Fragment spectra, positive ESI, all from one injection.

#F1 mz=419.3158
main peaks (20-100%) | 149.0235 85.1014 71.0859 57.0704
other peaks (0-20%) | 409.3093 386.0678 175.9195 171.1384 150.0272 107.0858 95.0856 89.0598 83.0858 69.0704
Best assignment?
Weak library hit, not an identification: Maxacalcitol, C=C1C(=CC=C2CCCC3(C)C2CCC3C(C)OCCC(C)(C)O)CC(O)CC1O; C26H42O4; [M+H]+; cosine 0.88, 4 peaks. Formula candidates: C26H43O4+ 0.88. Assuming C26H43O4+: fragments: 171.1384 C10H19O2+, 149.0235 C8H5O3+, 107.0858 C8H11+, 95.0856 C7H11+, 85.1014 C6H13+, 83.0858 C6H11+, 71.0859 C5H11+, 69.0704 C5H9+, 57.0704 C4H9+. Retention time: 7.5 min.

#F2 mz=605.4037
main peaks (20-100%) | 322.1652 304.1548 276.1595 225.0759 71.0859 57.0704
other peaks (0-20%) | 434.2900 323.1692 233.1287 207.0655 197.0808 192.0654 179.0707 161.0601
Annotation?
Tentative composition C33H58NaO8+. Another ion of the same compound would help confirm this. Retention time: 7.5 min.

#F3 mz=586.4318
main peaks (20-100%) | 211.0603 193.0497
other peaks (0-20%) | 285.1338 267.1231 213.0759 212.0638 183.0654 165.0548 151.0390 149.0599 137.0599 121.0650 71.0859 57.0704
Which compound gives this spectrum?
Tentative composition C32H60NO8+. Estimated probability 0.62. Retention time: 7.5 min.
Peaks:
- 57.0704 C4H9+
- 71.0859 C5H11+
- 121.0650 C8H9O+
- 137.0599 C8H9O2+
- 149.0599 C9H9O2+
- 151.0390 C8H7O3+
- 165.0548 C9H9O3+
- 183.0654 C9H11O4+
- 193.0497 C10H9O4+
- 211.0603 C10H11O5+
- 213.0759 C10H13O5+
- 267.1231 C14H19O5+
- 285.1338 C14H21O6+

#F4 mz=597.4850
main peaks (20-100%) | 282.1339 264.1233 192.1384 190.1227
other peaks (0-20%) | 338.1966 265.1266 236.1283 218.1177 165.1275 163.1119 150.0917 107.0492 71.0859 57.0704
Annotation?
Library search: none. Formula candidates: C34H65N2O6+ 0.26. By mass alone: 165.1275 C11H17O+, 163.1119 C11H15O+, 150.0917 C9H12NO+, 107.0492 C7H7O+, 71.0859 C5H11+, 57.0704 C4H9+. Retention time: 7.5 min.

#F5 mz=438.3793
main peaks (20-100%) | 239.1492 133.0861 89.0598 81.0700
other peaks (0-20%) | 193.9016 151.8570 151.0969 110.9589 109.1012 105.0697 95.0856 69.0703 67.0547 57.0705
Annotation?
Likely formula C23H48O6 ([M+NH4]+, ion C23H52NO6+). Class: Organooxygen compounds. Estimated probability 0.85. Retention time: 7.5 min.
Possible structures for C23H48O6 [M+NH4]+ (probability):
- 13% 2-[2-[2-[2-(2-tridecoxyethoxy)ethoxy]ethoxy]ethoxy]ethanol, CCCCCCCCCCCCCOCCOCCOCCOCCOCCO
- 8% CCCCCCCCCCCC(C)OCCOCCOCCOCCOCCO (in silico)
- 3% CCCCCCCC(CCCCC)OCCOCCOCCOCCOCCO
- 76% none of these
Peaks:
- 57.0705 C4H9+
- 67.0547 C5H7+
- 69.0703 C5H9+
- 81.0700 C6H9+
- 95.0856 C7H11+
- 105.0697 C8H9+
- 109.1012 C8H13+
- 151.0969 C6H15O4+
- 239.1492 C10H23O6+ loss of C13H29N

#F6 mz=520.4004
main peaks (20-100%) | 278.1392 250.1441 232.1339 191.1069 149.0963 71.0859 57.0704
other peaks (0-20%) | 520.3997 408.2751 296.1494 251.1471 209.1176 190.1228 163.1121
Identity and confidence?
Tentative composition C31H54NO5+. Estimated probability 0.53. Retention time: 7.5 min.
Peaks:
- 57.0704 C4H9+
- 71.0859 C5H11+
- 149.0963 C10H13O+
- 163.1121 C11H15O+
- 190.1228 C12H16NO+
- 191.1069 C12H15O2+
- 209.1176 C12H17O3+
- 232.1339 C14H18NO2+
- 250.1441 C14H20NO3+
- 278.1392 C15H20NO4+
- 296.1494 C15H22NO5+
- 408.2751 C23H38NO5+ loss of C8H16
- 520.3997 C31H54NO5+ precursor

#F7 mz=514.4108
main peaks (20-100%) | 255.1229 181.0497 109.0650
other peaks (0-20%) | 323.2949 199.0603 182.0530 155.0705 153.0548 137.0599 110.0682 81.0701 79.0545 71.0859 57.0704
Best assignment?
Tentative composition C29H56NO6+. Another ion of the same compound would help confirm this. Estimated probability 0.59. Retention time: 7.5 min.
Peaks:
- 57.0704 C4H9+
- 71.0859 C5H11+
- 81.0701 C6H9+
- 109.0650 C7H9O+
- 137.0599 C8H9O2+
- 153.0548 C8H9O3+
- 155.0705 C8H11O3+
- 181.0497 C9H9O4+
- 199.0603 C9H11O5+
- 255.1229 C13H19O5+

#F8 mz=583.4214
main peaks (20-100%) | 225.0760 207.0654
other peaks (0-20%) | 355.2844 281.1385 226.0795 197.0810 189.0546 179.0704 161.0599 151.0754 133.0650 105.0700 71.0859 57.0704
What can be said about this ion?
Tentative composition C33H59O8+. Another ion of the same compound would help confirm this. Estimated probability 0.73. Retention time: 7.5 min.
Peaks:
- 57.0704 C4H9+
- 71.0859 C5H11+
- 133.0650 C9H9O+
- 151.0754 C9H11O2+
- 161.0599 C10H9O2+
- 179.0704 C10H11O3+
- 189.0546 C11H9O3+
- 197.0810 C10H13O4+
- 207.0654 C11H11O4+
- 225.0760 C11H13O5+
- 281.1385 C15H21O5+

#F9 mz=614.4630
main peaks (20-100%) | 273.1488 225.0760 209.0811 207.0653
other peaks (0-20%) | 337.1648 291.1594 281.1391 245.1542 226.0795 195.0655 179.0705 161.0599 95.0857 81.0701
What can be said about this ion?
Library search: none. No formula scored well. By mass alone: 95.0857 C7H11+, 81.0701 C6H9+. Retention time: 7.5 min.

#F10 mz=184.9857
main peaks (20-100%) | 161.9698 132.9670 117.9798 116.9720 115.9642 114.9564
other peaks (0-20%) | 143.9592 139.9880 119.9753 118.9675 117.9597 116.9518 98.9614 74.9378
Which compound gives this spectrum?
Likely inorganic or metal-containing ion. This scan alone may not settle the call. Estimated probability 0.78. Retention time: 7.6 min.

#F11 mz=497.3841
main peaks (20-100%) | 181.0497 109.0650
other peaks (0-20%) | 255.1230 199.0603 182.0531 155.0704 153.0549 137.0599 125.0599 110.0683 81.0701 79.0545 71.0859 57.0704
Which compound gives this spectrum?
Tentative composition C29H53O6+. Estimated probability 0.62. Retention time: 7.6 min.
Possible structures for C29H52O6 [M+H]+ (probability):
- 4% 2,3-bis(decoxycarbonyl)cyclohexane-1-carboxylic acid, CCCCCCCCCCOC(=O)C1CCCC(C(=O)O)C1C(=O)OCCCCCCCCCC
- 4% CC(C)CCCCCCCOC(=O)C1CCCC(C(=O)O)C1C(=O)OCCCCCCCC(C)C
- 4% 2,6-bis(decoxycarbonyl)cyclohexane-1-carboxylic acid, CCCCCCCCCCOC(=O)C1CCCC(C(=O)OCCCCCCCCCC)C1C(=O)O
- 4% CC(C)CCCCCCCOC(=O)C1CCC(C(=O)O)CC1C(=O)OCCCCCCCC(C)C
- 84% none of these
Peaks:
- 57.0704 C4H9+
- 71.0859 C5H11+
- 79.0545 C6H7+
- 81.0701 C6H9+
- 109.0650 C7H9O+
- 137.0599 C8H9O2+
- 153.0549 C8H9O3+
- 155.0704 C8H11O3+
- 181.0497 C9H9O4+
- 199.0603 C9H11O5+
- 255.1230 C13H19O5+

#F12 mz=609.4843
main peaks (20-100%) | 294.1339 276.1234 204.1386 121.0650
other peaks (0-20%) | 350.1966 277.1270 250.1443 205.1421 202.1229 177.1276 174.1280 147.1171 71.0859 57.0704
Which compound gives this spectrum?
Tentative composition C35H65N2O6+. Another ion of the same compound would help confirm this. Estimated probability 0.63. Retention time: 7.6 min.
Peaks:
- 57.0704 C4H9+
- 71.0859 C5H11+
- 121.0650 C8H9O+
- 147.1171 C11H15+
- 174.1280 C12H16N+
- 177.1276 C12H17O+
- 202.1229 C13H16NO+
- 204.1386 C13H18NO+
- 250.1443 C14H20NO3+
- 276.1234 C15H18NO4+
- 294.1339 C15H20NO5+

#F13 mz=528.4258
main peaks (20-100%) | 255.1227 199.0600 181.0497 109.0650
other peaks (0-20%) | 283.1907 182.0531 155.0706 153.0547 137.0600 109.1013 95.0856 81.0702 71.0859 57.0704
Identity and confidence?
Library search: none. No formula scored well. By mass alone: 155.0706 C8H11O3+, 153.0547 C8H9O3+, 137.0600 C8H9O2+, 109.0650 C7H9O+, 95.0856 C7H11+, 81.0702 C6H9+, 71.0859 C5H11+, 57.0704 C4H9+. Retention time: 7.6 min.

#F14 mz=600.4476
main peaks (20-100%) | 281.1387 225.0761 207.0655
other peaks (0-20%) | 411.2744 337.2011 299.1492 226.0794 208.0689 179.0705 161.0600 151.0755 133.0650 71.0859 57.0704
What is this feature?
Likely formula C33H58O8 ([M+NH4]+, ion C33H62NO8+). Estimated probability 0.81. Retention time: 7.6 min.
Peaks:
- 57.0704 C4H9+
- 71.0859 C5H11+
- 133.0650 C9H9O+
- 151.0755 C9H11O2+
- 161.0600 C10H9O2+
- 179.0705 C10H11O3+
- 207.0655 C11H11O4+
- 225.0761 C11H13O5+
- 281.1387 C15H21O5+
- 299.1492 C15H23O6+
- 411.2744 C23H39O6+ loss of C10H23NO2

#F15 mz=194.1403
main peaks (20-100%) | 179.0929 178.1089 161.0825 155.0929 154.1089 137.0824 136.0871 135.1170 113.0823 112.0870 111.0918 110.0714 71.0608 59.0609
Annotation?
Tentative composition C9H16N5+. Estimated probability 0.57. Retention time: 7.6 min.
Peaks:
- 59.0609 C2H7N2+ loss of C7H9N3
- 71.0608 C3H7N2+ loss of C6H9N3
- 110.0714 C5H8N3+ loss of C4H8N2
- 111.0918 C6H11N2+ loss of C3H5N3
- 112.0870 C5H10N3+ loss of C4H6N2
- 113.0823 C4H9N4+ loss of C5H7N
- 136.0871 C7H10N3+ loss of C2H6N2
- 137.0824 C6H9N4+ loss of C3H7N
- 154.1089 C6H12N5+ loss of C3H4
- 178.1089 C8H12N5+ loss of CH4

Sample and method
Species: Mus musculus
Acquired on: Q Exactive
Study design: Pregnant mouse dams were given ampicillin or PBS either before delivery (antepartum) or after birth (postpartum). Fecal and serum samples from dams and infants were profiled by untargeted LC-MS/MS over time to see how maternal antibiotics change the metabolome.
Method: C18 positive mode DDA Q Exactive
Study: Maternal Infant Mouse Antibiotics
Repository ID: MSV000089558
